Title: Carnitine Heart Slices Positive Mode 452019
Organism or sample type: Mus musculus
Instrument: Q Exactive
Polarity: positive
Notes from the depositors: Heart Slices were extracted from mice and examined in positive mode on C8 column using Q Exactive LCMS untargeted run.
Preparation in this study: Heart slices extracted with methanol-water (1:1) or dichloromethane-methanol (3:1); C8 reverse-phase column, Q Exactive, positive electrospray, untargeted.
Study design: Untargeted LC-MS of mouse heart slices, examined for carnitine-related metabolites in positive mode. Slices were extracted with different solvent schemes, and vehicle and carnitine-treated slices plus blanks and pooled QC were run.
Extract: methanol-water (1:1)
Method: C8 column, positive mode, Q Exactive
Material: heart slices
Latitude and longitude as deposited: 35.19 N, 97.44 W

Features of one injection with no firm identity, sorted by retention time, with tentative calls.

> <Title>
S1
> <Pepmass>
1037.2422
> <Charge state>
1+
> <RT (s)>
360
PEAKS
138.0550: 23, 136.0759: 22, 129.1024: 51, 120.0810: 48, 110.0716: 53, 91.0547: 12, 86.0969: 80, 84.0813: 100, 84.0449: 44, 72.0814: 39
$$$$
Low-mass fragments fit 120.0810 C8H10N+, 110.0716 C5H8N3+, 91.0547 C7H7+, 86.0969 C5H12N+, 84.0813 C5H10N+, 84.0449 C4H6NO+, 72.0814 C4H10N+.

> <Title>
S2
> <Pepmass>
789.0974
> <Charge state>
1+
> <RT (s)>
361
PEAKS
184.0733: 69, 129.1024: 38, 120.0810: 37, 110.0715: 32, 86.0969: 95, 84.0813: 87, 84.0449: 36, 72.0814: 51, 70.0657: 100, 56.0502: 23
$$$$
Low-mass fragments fit 120.0810 C8H10N+, 110.0715 C5H8N3+, 86.0969 C5H12N+, 84.0813 C5H10N+, 84.0449 C4H6NO+, 72.0814 C4H10N+, 70.0657 C4H8N+, 56.0502 C3H6N+.

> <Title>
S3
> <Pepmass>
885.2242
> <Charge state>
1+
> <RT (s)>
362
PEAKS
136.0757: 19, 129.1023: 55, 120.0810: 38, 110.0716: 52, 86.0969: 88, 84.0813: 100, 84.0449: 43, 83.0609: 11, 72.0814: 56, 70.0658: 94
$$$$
Low-mass fragments fit 120.0810 C8H10N+, 110.0716 C5H8N3+, 86.0969 C5H12N+, 84.0813 C5H10N+, 84.0449 C4H6NO+, 83.0609 C4H7N2+, 72.0814 C4H10N+, 70.0658 C4H8N+.

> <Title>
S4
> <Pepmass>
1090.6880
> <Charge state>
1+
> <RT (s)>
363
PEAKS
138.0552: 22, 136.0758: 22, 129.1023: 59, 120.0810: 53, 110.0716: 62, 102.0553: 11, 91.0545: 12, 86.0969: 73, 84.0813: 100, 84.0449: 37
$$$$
Low-mass fragments fit 120.0810 C8H10N+, 110.0716 C5H8N3+, 102.0553 C4H8NO2+, 91.0545 C7H7+, 86.0969 C5H12N+, 84.0813 C5H10N+, 84.0449 C4H6NO+.

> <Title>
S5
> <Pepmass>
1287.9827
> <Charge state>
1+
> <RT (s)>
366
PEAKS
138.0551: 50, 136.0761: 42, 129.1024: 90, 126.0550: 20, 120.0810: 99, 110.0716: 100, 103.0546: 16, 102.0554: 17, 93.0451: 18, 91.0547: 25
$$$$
Low-mass fragments fit 136.0761 C8H10NO+, 120.0810 C8H10N+, 110.0716 C5H8N3+, 103.0546 C8H7+, 102.0554 C4H8NO2+, 93.0451 C5H5N2+, 91.0547 C7H7+.

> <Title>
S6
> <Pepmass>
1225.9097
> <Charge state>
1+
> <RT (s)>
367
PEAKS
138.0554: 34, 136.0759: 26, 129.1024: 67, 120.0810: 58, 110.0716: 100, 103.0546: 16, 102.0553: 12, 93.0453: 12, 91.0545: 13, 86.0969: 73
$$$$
Low-mass fragments fit 138.0554 C7H8NO2+, 120.0810 C8H10N+, 110.0716 C5H8N3+, 103.0546 C8H7+, 102.0553 C4H8NO2+, 93.0453 C5H5N2+, 91.0545 C7H7+, 86.0969 C5H12N+.

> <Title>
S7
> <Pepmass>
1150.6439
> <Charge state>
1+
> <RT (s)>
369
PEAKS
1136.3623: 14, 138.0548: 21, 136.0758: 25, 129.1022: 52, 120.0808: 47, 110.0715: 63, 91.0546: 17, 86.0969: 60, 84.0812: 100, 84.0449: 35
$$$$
Low-mass fragments fit 120.0808 C8H10N+, 110.0715 C5H8N3+, 91.0546 C7H7+, 86.0969 C5H12N+, 84.0812 C5H10N+, 84.0449 C4H6NO+.
